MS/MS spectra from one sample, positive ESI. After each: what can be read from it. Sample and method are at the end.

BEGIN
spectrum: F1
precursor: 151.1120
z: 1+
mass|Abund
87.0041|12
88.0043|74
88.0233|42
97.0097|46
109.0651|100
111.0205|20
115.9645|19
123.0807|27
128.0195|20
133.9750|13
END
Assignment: The ion is C10H15O+. Much of the strong signal is not assigned to this ion. RT = 3.4 min

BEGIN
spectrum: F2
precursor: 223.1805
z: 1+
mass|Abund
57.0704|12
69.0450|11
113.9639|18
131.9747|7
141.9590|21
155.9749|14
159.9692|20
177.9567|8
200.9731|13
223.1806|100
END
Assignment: Tentative composition C13H23N2O+. RT = 3.4 min

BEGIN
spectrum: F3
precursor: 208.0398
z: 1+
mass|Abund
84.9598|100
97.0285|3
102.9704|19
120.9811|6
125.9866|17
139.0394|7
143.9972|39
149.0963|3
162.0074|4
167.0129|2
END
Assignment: Likely calcium adduct ion: CaC7H10N3O2+. Estimated probability 0.80. RT = 3.4 min

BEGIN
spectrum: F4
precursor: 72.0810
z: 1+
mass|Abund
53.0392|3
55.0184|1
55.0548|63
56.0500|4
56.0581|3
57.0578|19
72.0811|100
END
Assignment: Tentative composition C4H10N+. Estimated probability 0.87. RT = 3.5 min.
Peaks:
  72.0811 C4H10N+ precursor
  56.0500 C3H6N+ loss of CH4
  55.0548 C4H7+ loss of NH3

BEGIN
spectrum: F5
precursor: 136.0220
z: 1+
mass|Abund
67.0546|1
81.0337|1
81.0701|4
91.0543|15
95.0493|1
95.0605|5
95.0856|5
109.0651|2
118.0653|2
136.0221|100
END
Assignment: Tentative composition C7H6NS+. The call may need more than this one scan. RT = 3.5 min

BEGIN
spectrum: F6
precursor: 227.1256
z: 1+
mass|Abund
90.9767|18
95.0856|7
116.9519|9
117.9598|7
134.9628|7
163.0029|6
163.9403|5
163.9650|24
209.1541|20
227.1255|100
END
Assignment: Tentative composition C10H20NaO4+. RT = 3.5 min

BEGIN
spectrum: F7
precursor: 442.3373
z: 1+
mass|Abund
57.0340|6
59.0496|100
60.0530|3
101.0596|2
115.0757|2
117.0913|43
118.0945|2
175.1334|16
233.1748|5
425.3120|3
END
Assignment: Likely PPG (7), CC(O)COC(C)COC(C)COC(C)COC(C)COC(C)COC(C)CO (C21H44O8, [M+NH4]+). Estimated probability 0.86. RT = 3.5 min.
Ranked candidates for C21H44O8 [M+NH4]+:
  PPG (7), CC(O)COC(C)COC(C)COC(C)COC(C)COC(C)COC(C)CO: 86%
  CC(O)COCC(C)OCC(C)OCC(C)OCC(C)OCC(C)OCC(C)O: 3%
  not listed: 11%
Peaks:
  233.1748 C12H25O4+
  175.1334 C9H19O3+
  117.0913 C6H13O2+
  59.0496 C3H7O+
  57.0340 C3H5O+

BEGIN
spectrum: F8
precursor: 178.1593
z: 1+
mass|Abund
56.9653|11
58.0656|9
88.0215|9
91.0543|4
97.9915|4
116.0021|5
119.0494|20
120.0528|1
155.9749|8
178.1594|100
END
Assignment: Tentative composition C12H20N+. RT = 3.5 min

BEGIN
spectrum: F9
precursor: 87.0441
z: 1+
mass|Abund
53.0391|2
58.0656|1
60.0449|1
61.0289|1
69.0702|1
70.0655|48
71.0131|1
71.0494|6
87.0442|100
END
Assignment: By mass alone: 71.0494 C4H7O+. RT = 3.5 min

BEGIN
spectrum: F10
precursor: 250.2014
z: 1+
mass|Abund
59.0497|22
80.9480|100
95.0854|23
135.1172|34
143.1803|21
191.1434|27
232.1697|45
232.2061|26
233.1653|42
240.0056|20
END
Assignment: By mass alone: 143.1803 C10H23+, 59.0497 C3H7O+. RT = 3.5 min

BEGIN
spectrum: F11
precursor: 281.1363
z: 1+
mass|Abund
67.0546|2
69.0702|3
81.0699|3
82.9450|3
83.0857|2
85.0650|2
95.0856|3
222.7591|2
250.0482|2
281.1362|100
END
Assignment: Tentative composition C13H22NaO5+. This ion alone may not settle the call. Estimated probability 0.88. RT = 3.5 min.
Peaks:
  281.1362 C13H22NaO5+ precursor
  95.0856 C7H11+
  85.0650 C5H9O+
  83.0857 C6H11+
  81.0699 C6H9+
  69.0702 C5H9+
  67.0546 C5H7+

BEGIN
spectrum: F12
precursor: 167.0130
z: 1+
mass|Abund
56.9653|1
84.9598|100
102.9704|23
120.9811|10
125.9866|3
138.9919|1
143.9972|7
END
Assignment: Likely inorganic or metal-containing ion. Estimated probability 0.80. RT = 3.6 min

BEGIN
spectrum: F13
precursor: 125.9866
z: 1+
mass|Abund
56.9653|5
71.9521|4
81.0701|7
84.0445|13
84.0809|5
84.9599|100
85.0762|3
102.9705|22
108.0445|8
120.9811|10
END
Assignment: Likely calcium adduct ion: CaC3H4NO2+. Estimated probability 0.65. RT = 3.6 min

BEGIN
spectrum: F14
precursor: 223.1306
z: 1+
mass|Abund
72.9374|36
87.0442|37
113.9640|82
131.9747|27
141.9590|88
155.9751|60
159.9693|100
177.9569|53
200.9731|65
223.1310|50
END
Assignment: The ion is C11H20NaO3+. This ion alone may not settle the call. Much of the strong signal is not assigned to this ion. RT = 3.6 min

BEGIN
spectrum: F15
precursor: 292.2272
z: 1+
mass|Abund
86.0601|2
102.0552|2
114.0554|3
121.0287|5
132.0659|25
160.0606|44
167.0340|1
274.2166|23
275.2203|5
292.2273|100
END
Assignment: Tentative composition C18H30NO2+. RT = 3.6 min

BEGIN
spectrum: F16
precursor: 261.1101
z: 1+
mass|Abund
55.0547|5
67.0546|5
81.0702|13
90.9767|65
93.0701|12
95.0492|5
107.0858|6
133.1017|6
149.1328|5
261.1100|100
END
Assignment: Tentative composition C13H18NaO4+. This ion alone may not settle the call. RT = 3.6 min

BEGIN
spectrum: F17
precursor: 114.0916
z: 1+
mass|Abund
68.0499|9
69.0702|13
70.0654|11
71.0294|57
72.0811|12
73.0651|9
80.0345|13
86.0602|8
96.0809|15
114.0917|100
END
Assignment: C6H12NO+; most likely C6H11NO as [M+H]+. No structure assigned. Estimated probability 0.76. RT = 3.6 min.
Peaks:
  114.0917 C6H12NO+ precursor
  96.0809 C6H10N+ loss of H2O
  86.0602 C4H8NO+ loss of C2H4
  73.0651 C4H9O+ loss of C2H3N
  72.0811 C4H10N+ loss of C2H2O
  70.0654 C4H8N+ loss of C2H4O
  69.0702 C5H9+ loss of CH3NO
  68.0499 C4H6N+ loss of C2H6O

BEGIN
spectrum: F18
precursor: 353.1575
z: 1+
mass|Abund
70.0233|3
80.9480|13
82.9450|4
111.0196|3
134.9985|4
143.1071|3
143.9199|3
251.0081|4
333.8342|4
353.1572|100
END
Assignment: Tentative composition C16H26NaO7+. This ion alone may not settle the call. RT = 3.6 min

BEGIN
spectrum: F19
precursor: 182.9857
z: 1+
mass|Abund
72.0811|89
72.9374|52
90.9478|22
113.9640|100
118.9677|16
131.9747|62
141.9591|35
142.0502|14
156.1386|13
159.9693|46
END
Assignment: Likely iron adduct ion: FeC5H7N2O2+. Estimated probability 0.82. RT = 3.6 min

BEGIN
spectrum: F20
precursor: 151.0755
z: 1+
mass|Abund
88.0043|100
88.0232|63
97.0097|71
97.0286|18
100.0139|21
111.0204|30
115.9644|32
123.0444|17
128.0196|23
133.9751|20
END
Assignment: Tentative composition C9H11O2+. The call may need more than this one scan. Much of the strong signal is not assigned to this ion. RT = 3.7 min

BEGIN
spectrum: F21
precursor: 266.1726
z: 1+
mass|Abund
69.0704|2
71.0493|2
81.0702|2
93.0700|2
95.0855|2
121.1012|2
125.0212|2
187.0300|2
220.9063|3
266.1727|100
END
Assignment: The ion is C13H25NNaO3+. This ion alone may not settle the call. Estimated probability 0.97. RT = 3.7 min.
Peaks:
  266.1727 C13H25NNaO3+ precursor
  125.0212 C4H6NaO3+
  121.1012 C9H13+
  95.0855 C7H11+
  93.0700 C7H9+
  81.0702 C6H9+
  71.0493 C4H7O+
  69.0704 C5H9+

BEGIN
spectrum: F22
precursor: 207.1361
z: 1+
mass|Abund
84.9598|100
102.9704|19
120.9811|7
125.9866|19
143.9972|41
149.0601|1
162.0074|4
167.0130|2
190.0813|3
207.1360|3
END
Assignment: The ion is C11H20NaO2+. This ion alone may not settle the call. Much of the strong signal is not assigned to this ion. RT = 3.7 min

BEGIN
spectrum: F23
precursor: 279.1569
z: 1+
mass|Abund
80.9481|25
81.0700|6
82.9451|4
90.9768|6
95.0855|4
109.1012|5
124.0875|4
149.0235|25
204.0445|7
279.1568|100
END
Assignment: The ion is C14H24NaO4+. This ion alone may not settle the call. RT = 3.7 min

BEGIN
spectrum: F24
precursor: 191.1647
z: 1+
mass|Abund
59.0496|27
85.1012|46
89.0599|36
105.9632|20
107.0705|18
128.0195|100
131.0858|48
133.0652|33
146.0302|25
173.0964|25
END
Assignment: C10H23O3+; most likely C10H22O3 as [M+H]+. No structure assigned. Much of the strong signal is not assigned to this ion. RT = 3.7 min

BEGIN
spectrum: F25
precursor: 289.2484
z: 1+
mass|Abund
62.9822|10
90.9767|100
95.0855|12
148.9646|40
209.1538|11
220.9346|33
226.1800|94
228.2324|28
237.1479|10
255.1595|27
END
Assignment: By mass alone: 95.0855 C7H11+. RT = 3.7 min

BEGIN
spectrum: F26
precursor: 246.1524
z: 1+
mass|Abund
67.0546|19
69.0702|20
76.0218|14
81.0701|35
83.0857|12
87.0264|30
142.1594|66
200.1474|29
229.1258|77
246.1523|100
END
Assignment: Likely 2-octyl-1,3-thiazolidine-4-carboxylic acid, CCCCCCCCC1NC(C(=O)O)CS1 (C12H23NO2S, [M+H]+). Class: Carboxylic acids and derivatives. Estimated probability 0.70. RT = 3.7 min.
Ranked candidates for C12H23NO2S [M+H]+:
  2-octyl-1,3-thiazolidine-4-carboxylic acid, CCCCCCCCC1NC(C(=O)O)CS1: 70%
  not listed: 30%
Peaks:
  246.1523 C12H24NO2S+ precursor
  229.1258 C12H21O2S+ loss of NH3
  200.1474 C11H22NS+ loss of CH2O2
  142.1594 C9H20N+
  87.0264 C4H7S+
  83.0857 C6H11+
  81.0701 C6H9+
  76.0218 C2H6NS+
  69.0702 C5H9+
  67.0546 C5H7+

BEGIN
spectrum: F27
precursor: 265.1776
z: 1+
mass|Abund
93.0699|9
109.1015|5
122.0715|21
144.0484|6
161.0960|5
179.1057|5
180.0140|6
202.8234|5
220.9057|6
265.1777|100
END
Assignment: By mass alone: 122.0715 C6H8N3+, 109.1015 C8H13+. RT = 3.8 min

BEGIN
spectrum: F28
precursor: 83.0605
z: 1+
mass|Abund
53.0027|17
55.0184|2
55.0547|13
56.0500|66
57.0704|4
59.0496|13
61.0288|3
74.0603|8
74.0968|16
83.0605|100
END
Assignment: C4H7N2+; most likely C4H6N2 as [M+H]+. No structure assigned. RT = 3.8 min

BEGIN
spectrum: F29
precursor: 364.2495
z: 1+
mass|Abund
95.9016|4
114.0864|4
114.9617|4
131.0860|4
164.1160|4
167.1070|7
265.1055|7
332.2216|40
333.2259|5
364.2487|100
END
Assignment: Tentative composition C21H34NO4+. Estimated probability 0.71. RT = 3.8 min.
Ranked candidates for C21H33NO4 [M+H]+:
  COCC1CCCN1CC1C(=O)OC2CC3(C)CCCC4(CO4)C3CC21: 6%
  CCN1CC2CCC(OC)C34C2CC(C13)C1(O)CC(O)C2CC4C1C2O (in silico): 4%
  not listed: 90%
Peaks:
  364.2487 C21H34NO4+ precursor
  332.2216 C20H30NO3+ loss of CH4O
  167.1070 C10H15O2+
  131.0860 C10H11+

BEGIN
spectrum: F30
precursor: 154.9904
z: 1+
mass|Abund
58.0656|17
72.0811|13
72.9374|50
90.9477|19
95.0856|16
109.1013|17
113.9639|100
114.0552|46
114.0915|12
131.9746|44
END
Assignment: Likely iron adduct ion: FeC4H7N2O+. Estimated probability 0.88. RT = 3.8 min

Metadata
Organism or sample type: Mus musculus
Mass spectrometer: Q Exactive
Time: 10 weeks
Material: blood plasma
Dataset: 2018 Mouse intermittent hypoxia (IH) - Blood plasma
